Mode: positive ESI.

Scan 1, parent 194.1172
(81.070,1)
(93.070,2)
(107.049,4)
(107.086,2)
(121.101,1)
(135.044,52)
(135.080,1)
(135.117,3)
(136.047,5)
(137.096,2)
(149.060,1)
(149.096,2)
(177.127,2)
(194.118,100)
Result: Fragments with one fitting formula: 135.117 C10H15+. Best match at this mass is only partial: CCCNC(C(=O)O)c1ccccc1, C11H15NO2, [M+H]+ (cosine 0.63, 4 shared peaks). tR 396 s.

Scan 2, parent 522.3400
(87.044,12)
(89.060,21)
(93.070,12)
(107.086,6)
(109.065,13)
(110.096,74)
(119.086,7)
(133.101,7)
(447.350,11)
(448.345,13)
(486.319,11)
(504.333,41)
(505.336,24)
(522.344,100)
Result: Fragments with one fitting formula: 133.101 C10H13+, 119.086 C9H11+, 110.096 C7H12N+, 107.086 C8H11+, 93.070 C7H9+, 89.060 C4H9O2+, 87.044 C4H7O2+. tR 397 s.

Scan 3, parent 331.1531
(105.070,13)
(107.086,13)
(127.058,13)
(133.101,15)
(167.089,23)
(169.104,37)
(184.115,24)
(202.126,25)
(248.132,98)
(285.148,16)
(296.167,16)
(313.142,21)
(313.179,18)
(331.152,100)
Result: Fragments with one fitting formula: 133.101 C10H13+, 107.086 C8H11+, 105.070 C8H9+. tR 401 s.

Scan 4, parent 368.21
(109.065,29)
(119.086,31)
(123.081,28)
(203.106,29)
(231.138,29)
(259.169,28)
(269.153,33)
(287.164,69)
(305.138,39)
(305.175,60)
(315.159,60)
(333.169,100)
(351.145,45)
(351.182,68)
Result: Fragments with one fitting formula: 123.081 C8H11O+, 119.086 C9H11+, 109.065 C7H9O+. tR 401 s.

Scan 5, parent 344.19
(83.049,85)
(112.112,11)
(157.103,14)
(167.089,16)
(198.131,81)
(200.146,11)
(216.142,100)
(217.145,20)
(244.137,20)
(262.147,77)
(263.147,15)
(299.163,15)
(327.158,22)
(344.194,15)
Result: Fragments with one fitting formula: 112.112 C7H14N+, 83.049 C5H7O+. tR 402 s.

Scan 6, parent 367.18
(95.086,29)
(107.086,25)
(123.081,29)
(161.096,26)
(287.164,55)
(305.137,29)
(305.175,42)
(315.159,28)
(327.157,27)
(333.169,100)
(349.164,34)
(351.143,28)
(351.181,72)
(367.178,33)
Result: Fragments with one fitting formula: 123.081 C8H11O+, 107.086 C8H11+, 95.086 C7H11+. tR 404 s.

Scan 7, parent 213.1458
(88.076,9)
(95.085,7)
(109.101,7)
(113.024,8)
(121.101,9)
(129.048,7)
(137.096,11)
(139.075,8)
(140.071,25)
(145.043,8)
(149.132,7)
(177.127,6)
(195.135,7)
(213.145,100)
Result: Fragments with one fitting formula: 137.096 C9H13O+. tR 405 s.

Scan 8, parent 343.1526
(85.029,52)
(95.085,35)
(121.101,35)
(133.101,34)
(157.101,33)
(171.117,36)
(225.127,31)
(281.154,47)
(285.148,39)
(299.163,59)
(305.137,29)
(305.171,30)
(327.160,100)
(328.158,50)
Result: Fragments with one fitting formula: 171.117 C13H15+, 157.101 C12H13+, 133.101 C10H13+, 121.101 C9H13+, 95.085 C7H11+, 85.029 C4H5O2+. tR 407 s.

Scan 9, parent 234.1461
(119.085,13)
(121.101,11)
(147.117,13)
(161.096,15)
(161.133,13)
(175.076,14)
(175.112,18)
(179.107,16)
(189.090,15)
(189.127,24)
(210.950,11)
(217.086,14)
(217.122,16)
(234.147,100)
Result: Fragments with one fitting formula: 121.101 C9H13+. tR 409 s.

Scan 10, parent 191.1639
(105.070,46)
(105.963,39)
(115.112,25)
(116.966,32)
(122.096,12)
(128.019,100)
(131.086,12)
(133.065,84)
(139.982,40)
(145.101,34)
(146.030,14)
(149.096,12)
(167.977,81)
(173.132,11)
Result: No confident match or formula. tR 410 s.

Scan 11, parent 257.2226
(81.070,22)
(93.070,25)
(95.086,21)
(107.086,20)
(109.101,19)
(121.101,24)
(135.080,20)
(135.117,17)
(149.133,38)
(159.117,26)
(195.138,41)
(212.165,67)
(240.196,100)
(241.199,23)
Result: Fragments with one fitting formula: 149.133 C11H17+, 135.117 C10H15+, 121.101 C9H13+, 109.101 C8H13+, 107.086 C8H11+, 95.086 C7H11+, 93.070 C7H9+, 81.070 C6H9+. tR 412 s.

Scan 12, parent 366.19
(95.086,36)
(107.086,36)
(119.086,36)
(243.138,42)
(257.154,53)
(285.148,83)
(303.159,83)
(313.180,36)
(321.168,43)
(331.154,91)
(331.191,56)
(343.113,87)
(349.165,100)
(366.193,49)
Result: Fragments with one fitting formula: 119.086 C9H11+, 107.086 C8H11+, 95.086 C7H11+. tR 413 s.

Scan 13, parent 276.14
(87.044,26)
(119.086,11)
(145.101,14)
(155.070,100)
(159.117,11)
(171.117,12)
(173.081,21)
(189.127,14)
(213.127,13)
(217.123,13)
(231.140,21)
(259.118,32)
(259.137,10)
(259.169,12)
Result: Fragments with one fitting formula: 171.117 C13H15+, 159.117 C12H15+, 145.101 C11H13+, 119.086 C9H11+. tR 414 s.

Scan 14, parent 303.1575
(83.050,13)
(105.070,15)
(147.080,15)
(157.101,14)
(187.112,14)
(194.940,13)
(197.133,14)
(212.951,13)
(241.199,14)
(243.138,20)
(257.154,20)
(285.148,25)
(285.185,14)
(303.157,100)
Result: Fragments with one fitting formula: 157.101 C12H13+, 105.070 C8H9+, 83.050 C5H7O+. tR 417 s.

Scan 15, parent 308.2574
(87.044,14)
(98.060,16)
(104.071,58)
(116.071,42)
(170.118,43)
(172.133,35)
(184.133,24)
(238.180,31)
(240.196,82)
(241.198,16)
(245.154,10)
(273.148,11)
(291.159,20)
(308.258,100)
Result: Fragments with one fitting formula: 116.071 C5H10NO2+, 104.071 C4H10NO2+, 87.044 C4H7O2+. tR 417 s.

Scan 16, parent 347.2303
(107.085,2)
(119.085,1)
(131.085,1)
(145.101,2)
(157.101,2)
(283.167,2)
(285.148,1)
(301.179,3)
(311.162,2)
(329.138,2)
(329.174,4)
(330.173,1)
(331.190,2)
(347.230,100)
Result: Fragments with one fitting formula: 145.101 C11H13+, 131.085 C10H11+, 119.085 C9H11+, 107.085 C8H11+. tR 418 s.

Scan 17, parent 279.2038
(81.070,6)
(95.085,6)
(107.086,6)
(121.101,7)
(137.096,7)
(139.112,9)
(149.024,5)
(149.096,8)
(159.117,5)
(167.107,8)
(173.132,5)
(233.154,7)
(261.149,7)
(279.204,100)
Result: Fragments with one fitting formula: 95.085 C7H11+, 81.070 C6H9+. tR 418 s.

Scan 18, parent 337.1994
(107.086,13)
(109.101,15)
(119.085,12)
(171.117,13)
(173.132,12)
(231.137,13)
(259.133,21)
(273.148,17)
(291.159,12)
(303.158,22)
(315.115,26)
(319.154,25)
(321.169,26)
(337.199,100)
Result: Fragments with one fitting formula: 173.132 C13H17+, 171.117 C13H15+, 119.085 C9H11+, 109.101 C8H13+, 107.086 C8H11+. tR 419 s.

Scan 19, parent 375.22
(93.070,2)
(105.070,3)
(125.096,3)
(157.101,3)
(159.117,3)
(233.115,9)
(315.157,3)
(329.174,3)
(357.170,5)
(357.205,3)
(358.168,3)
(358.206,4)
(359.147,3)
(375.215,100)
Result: Fragments with one fitting formula: 159.117 C12H15+, 157.101 C12H13+, 125.096 C8H13O+, 105.070 C8H9+, 93.070 C7H9+. tR 419 s.

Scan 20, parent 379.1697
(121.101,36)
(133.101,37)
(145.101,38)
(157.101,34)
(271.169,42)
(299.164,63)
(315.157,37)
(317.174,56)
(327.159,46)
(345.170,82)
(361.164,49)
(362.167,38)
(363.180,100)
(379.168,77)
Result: Likely calcium adduct ion: CaC15H33NO5S+. (p = 0.52). tR 419 s.

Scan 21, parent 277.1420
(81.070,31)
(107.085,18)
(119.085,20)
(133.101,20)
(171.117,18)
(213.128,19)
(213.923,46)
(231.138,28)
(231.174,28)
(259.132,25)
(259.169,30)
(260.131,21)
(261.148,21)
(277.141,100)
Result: Fragments with one fitting formula: 171.117 C13H15+, 133.101 C10H13+, 119.085 C9H11+, 107.085 C8H11+, 81.070 C6H9+. tR 420 s.

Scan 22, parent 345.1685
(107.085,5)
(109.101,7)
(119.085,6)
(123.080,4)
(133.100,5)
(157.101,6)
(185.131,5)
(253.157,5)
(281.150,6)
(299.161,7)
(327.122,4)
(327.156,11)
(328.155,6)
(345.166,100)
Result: Fragments with one fitting formula: 157.101 C12H13+, 133.100 C10H13+, 119.085 C9H11+, 109.101 C8H13+, 107.085 C8H11+. tR 421 s.

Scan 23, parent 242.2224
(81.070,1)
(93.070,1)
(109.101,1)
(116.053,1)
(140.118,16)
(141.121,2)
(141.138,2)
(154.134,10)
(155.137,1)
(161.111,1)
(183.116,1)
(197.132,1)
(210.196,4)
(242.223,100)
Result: Fragments with one fitting formula: 154.134 C8H16N3+, 141.138 C8H17N2+, 140.118 C7H14N3+. tR 421 s.

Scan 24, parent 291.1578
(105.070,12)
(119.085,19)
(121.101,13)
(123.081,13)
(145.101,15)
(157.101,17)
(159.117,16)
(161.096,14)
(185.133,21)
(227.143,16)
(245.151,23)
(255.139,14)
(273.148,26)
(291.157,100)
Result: Fragments with one fitting formula: 159.117 C12H15+, 157.101 C12H13+, 145.101 C11H13+, 123.081 C8H11O+, 121.101 C9H13+, 119.085 C9H11+, 105.070 C8H9+. tR 422 s.

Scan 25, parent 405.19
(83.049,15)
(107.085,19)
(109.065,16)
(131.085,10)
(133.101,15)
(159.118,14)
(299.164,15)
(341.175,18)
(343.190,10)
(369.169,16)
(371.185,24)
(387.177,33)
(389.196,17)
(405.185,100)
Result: Fragments with one fitting formula: 159.118 C12H15+, 133.101 C10H13+, 131.085 C10H11+, 107.085 C8H11+, 83.049 C5H7O+. tR 423 s.

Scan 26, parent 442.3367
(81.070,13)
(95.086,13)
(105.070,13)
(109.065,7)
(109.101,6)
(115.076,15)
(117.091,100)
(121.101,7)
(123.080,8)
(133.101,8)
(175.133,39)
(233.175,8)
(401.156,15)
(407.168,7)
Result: Fragments with one fitting formula: 133.101 C10H13+, 121.101 C9H13+, 115.076 C6H11O2+, 109.101 C8H13+, 105.070 C8H9+, 95.086 C7H11+, 81.070 C6H9+. tR 424 s.

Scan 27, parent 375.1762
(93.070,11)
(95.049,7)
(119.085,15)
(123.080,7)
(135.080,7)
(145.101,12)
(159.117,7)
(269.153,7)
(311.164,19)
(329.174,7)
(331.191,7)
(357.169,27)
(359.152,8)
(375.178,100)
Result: Fragments with one fitting formula: 159.117 C12H15+, 145.101 C11H13+, 119.085 C9H11+, 93.070 C7H9+. tR 424 s.

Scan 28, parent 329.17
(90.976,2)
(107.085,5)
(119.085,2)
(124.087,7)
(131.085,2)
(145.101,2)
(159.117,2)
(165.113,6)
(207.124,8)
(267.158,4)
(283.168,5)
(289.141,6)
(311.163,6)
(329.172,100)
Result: Fragments with one fitting formula: 159.117 C12H15+, 145.101 C11H13+, 131.085 C10H11+, 124.087 C6H10N3+, 119.085 C9H11+, 107.085 C8H11+. tR 424 s.

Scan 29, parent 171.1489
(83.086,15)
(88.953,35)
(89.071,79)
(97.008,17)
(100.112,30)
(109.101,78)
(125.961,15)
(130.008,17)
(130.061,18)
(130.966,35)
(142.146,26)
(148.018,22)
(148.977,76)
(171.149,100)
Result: Fragments with one fitting formula: 109.101 C8H13+, 100.112 C6H14N+, 89.071 C3H9N2O+, 83.086 C6H11+. tR 425 s.

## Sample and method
Source given for the study: environmental samples
MS platform: Q Exactive
Preparation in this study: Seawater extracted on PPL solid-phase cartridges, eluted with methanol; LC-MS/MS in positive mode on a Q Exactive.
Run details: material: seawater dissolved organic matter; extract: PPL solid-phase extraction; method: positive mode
Title: Marine DOM Hawaii K-Bay Survey
Accession: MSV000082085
